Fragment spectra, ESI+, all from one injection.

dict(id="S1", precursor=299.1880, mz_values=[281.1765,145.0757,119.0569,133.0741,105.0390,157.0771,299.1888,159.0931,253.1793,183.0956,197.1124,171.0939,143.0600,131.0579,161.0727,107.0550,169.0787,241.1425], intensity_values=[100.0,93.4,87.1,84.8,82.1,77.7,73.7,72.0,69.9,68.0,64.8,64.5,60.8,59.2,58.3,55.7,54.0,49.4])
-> Neutral losses: H2O to 281.1765. No confident formula. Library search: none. tR 4.6 min.

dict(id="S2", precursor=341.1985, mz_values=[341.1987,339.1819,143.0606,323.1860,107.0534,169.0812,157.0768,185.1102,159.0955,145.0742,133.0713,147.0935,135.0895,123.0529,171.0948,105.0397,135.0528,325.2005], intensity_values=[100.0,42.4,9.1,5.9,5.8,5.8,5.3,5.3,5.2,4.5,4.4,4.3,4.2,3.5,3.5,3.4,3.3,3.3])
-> No confident formula. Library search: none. tR 5.1 min.

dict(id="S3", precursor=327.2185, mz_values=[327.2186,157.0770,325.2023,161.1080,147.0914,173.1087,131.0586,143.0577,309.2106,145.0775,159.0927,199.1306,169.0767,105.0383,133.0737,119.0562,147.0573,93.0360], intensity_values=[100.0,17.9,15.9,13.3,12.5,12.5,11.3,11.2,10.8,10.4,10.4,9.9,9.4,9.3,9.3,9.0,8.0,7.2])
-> No confident formula. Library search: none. tR 5.3 min.

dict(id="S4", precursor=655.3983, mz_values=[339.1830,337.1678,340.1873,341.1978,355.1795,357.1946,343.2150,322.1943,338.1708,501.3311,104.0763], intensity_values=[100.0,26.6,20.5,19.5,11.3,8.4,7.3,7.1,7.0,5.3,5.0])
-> Ion formula C40H56NaO6+; adduct and structure open. tR 5.5 min.

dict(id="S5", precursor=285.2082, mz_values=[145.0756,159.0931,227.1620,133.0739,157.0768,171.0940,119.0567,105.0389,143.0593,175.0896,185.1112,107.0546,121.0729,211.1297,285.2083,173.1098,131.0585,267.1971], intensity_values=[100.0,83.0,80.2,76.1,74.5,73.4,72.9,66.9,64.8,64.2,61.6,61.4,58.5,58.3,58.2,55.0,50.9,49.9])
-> Neutral losses: H2O to 267.1971. No confident formula. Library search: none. tR 5.5 min.

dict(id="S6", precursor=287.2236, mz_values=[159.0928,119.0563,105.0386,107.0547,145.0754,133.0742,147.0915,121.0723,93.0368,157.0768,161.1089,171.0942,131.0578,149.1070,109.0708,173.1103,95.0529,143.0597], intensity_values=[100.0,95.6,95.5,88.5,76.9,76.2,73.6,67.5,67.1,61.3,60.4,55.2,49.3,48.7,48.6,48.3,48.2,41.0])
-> By mass alone: 149.1070 C9H13N2+. No confident formula. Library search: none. tR 5.4 min.

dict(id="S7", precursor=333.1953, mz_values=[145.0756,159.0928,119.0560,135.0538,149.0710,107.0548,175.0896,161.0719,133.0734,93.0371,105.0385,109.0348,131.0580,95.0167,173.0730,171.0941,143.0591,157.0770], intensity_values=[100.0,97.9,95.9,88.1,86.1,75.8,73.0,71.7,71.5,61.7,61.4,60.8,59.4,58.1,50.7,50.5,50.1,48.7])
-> No confident formula. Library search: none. tR 5.0 min.

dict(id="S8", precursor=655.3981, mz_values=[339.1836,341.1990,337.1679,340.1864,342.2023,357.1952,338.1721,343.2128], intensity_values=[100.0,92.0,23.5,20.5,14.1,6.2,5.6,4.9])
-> Ion formula probably C40H56NaO6+. tR 4.6 min.

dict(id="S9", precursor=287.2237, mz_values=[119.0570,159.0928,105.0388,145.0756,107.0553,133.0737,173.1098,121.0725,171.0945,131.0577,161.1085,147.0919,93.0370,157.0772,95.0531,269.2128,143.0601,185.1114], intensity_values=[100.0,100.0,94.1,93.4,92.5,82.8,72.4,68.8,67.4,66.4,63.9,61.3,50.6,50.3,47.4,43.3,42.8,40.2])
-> Neutral losses: H2O to 269.2128. No confident formula. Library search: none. tR 5.1 min.

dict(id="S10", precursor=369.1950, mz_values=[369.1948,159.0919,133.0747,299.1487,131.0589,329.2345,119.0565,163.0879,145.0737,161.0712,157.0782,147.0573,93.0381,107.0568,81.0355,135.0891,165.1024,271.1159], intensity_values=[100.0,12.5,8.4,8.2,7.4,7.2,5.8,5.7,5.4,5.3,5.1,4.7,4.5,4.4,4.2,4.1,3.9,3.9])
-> By mass alone: 165.1024 C9H13N2O+. No confident formula. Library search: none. tR 5.5 min.

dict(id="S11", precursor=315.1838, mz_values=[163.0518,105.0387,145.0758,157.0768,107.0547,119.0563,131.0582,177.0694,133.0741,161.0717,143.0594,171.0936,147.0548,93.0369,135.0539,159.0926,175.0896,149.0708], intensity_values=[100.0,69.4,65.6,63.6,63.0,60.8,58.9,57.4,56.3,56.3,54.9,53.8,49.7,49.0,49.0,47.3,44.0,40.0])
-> No confident formula. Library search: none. tR 5.0 min.

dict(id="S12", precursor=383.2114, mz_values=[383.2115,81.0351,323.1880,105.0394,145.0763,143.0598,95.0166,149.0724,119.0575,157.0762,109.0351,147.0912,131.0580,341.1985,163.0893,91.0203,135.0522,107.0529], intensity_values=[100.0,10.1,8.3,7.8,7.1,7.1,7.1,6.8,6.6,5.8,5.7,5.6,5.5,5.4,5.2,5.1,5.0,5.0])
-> No confident formula. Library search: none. tR 5.3 min.

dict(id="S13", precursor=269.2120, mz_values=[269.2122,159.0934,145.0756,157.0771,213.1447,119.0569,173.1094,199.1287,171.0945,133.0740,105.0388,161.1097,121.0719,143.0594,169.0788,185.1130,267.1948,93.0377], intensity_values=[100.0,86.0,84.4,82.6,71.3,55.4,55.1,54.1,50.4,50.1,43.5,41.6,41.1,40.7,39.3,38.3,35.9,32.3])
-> No confident formula. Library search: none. tR 5.4 min.

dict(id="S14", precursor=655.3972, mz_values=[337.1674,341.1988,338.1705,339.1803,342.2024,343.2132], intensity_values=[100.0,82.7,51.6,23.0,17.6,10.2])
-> Likely formula C40H56O6 ([M+Na]+, ion C40H56NaO6+). tR 5.1 min.

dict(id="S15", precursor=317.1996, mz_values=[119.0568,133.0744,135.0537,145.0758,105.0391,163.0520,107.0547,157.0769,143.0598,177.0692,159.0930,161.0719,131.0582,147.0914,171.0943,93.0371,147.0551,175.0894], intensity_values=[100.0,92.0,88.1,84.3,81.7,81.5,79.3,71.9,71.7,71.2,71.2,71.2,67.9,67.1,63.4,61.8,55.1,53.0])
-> No confident formula. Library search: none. tR 4.7 min.

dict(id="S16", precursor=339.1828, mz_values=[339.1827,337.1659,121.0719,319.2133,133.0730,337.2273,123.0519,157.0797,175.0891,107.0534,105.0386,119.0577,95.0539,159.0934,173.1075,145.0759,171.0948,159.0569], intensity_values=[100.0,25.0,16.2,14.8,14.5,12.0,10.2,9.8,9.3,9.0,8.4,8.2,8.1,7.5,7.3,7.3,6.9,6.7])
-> By mass alone: 173.1075 C11H13N2+. No confident formula. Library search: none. tR 4.9 min.

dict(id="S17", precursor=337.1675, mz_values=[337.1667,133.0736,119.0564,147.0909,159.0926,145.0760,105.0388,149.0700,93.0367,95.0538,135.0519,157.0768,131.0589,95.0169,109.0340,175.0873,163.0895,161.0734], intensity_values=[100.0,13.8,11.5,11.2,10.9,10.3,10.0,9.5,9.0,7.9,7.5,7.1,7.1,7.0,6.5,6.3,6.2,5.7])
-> No confident formula. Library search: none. tR 5.1 min.

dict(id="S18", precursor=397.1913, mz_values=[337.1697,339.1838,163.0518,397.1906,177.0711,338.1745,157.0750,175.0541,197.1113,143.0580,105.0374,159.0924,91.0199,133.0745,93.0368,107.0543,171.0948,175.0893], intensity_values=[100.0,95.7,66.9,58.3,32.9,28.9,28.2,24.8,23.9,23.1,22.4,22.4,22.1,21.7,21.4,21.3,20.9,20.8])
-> Neutral losses: C2H4O2 to 337.1697. No confident formula. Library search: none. tR 4.7 min.

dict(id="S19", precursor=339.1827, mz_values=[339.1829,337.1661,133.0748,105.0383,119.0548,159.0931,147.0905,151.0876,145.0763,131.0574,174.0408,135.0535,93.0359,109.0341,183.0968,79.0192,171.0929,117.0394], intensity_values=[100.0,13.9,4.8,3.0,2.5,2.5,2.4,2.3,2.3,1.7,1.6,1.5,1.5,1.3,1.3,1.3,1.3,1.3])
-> No confident formula. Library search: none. tR 5.5 min.

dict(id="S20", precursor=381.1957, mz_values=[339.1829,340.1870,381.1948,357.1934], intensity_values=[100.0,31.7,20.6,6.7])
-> Ion formula probably C19H22FN8+. A better scan would help confirm this. tR 5.5 min.

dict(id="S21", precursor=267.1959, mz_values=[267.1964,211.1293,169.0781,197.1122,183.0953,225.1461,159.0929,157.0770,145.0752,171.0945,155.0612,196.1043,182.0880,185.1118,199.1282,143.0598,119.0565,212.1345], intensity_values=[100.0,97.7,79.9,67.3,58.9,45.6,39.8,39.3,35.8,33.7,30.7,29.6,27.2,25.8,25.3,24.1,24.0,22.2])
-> No confident formula. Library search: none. tR 5.6 min.

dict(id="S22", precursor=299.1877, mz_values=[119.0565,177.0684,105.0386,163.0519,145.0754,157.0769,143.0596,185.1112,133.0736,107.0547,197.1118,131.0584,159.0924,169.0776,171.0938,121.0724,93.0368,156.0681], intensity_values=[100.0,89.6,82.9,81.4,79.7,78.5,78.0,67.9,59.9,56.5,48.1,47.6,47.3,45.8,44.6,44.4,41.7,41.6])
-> No confident formula. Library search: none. tR 5.0 min.

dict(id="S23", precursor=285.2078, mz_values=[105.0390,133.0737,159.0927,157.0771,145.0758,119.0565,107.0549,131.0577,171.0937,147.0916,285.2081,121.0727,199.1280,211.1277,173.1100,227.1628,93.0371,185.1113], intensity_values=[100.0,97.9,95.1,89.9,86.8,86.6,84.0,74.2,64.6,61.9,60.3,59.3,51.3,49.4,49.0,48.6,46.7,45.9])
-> No confident formula. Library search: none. tR 4.8 min.

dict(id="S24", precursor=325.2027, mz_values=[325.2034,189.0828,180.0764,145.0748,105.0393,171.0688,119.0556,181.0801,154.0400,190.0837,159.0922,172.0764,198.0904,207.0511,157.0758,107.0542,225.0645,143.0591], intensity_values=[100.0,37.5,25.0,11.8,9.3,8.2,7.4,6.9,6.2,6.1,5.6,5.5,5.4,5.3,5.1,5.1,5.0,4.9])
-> No confident formula. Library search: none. tR 5.6 min.

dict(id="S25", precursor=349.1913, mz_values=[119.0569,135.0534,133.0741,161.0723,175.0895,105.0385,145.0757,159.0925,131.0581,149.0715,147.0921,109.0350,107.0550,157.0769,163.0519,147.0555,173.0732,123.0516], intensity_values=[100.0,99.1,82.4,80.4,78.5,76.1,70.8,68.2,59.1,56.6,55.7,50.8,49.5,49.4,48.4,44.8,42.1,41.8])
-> No confident formula. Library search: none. tR 4.5 min.

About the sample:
Organism or sample type: Sarcophyton trocheliophorum
MS platform: maXis
Preparation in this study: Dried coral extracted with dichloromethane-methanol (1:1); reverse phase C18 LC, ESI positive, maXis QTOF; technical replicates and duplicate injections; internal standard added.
Sample: material: soft coral crude extract; method: C18 reverse phase, ESI positive, maXis; setting: West Channel; latitude and longitude as deposited: 7.54 N, 134.47 E; extract: dichloromethane-methanol (1:1)
Title: Sarcophyton coral samples from Palau
Repository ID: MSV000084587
